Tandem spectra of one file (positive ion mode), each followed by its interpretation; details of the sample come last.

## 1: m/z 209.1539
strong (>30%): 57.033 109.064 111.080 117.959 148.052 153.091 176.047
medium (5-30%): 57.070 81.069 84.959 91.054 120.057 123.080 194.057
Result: Likely formula C13H20O2 ([M+H]+, ion C13H21O2+). Estimated probability 0.83. It comes off at 417 s.
Annotated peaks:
57.033 C3H5O+ loss of C10H16O
57.070 C4H9+ loss of C9H12O2
81.069 C6H9+ loss of C7H12O2
91.054 C7H7+ loss of C6H14O2
109.064 C7H9O+ loss of C6H12O
111.080 C7H11O+ loss of C6H10O
120.057 C8H8O+•
123.080 C8H11O+ loss of C5H10O
153.091 C9H13O2+ loss of C4H8

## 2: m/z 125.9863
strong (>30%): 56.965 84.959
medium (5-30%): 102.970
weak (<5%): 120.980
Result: Likely calcium adduct ion: CaC3H4NO2+. Estimated probability 0.65. It comes off at 418 s.

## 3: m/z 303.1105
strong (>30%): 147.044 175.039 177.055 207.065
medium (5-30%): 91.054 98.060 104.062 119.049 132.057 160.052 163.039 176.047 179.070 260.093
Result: Best ion formula, uncertain: C13H19O8+. Estimated probability 0.59. It comes off at 428 s.
Annotated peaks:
91.054 C7H7+
104.062 C8H8+•
119.049 C8H7O+ loss of C5H12O7
132.057 C9H8O+•
147.044 C9H7O2+ loss of C4H12O6
160.052 C10H8O2+•
163.039 C9H7O3+ loss of C4H12O5
175.039 C10H7O3+ loss of C3H12O5
176.047 C10H8O3+•
177.055 C10H9O3+ loss of C3H10O5
179.070 C10H11O3+ loss of C3H8O5
207.065 C11H11O4+ loss of C2H8O4

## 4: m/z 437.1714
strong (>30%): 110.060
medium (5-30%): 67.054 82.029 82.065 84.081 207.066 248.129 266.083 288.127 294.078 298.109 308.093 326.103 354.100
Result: By mass alone: 110.060 C6H8NO+, 84.081 C5H10N+, 82.065 C5H8N+, 82.029 C4H4NO+, 67.054 C5H7+. Often a marker: 84.081 (lysine or pipecolate immonium); isomers are possible. It comes off at 430 s.

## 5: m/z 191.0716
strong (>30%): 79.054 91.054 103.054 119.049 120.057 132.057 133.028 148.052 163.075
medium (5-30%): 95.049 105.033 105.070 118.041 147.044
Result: Neutral losses: CO to 163.075, C3H2O3 to 105.070. By mass alone: 105.070 C8H9+, 103.054 C8H7+, 95.049 C6H7O+, 91.054 C7H7+, 79.054 C6H7+. Often a marker: 91.054 (benzyl or tropylium); isomers are possible. It comes off at 433 s.

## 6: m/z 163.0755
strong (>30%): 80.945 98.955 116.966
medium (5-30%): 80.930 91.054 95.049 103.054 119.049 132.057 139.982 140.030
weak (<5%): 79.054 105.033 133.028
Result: Composition C10H11O2+; not identified further. Possibly formed in the source. Much of the strong signal is not assigned to this ion. It comes off at 434 s.

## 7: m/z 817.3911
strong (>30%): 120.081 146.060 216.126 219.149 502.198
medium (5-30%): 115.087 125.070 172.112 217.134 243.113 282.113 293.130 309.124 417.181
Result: Best ion formula, uncertain: C46H53N6O8+. Estimated probability 0.59. It comes off at 435 s.
Annotated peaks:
115.087 C5H11N2O+
120.081 C8H10N+
125.070 C6H9N2O+
146.060 C9H8NO+
172.112 C12H14N+
216.126 C13H16N2O+•
219.149 C13H19N2O+
282.113 C17H16NO3+
309.124 C21H15N3+•

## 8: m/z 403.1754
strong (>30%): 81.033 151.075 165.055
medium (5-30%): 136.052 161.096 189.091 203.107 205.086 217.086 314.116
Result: [M+H]+ of C22H26O7; a weak lead is Magnone a, COc1ccc(C(=O)C2COC(c3ccc(OC)c(OC)c3)C2CO)cc1OC or something close to it. Estimated probability 0.52. It comes off at 441 s.
Annotated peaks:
81.033 C5H5O+
151.075 C9H11O2+
161.096 C11H13O+
165.055 C9H9O3+
189.091 C12H13O2+
203.107 C13H15O2+
205.086 C12H13O3+ loss of C10H14O4
217.086 C13H13O3+ loss of C9H14O4
Candidates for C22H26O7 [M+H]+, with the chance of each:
Magnone a, COc1ccc(C(=O)C2COC(c3ccc(OC)c(OC)c3)C2CO)cc1OC, p=0.33
not listed, p=0.67

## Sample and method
Species: Piper fimbriulatum
Sample metadata: method: Orbitrap ID-X, LC-MS/MS
Title: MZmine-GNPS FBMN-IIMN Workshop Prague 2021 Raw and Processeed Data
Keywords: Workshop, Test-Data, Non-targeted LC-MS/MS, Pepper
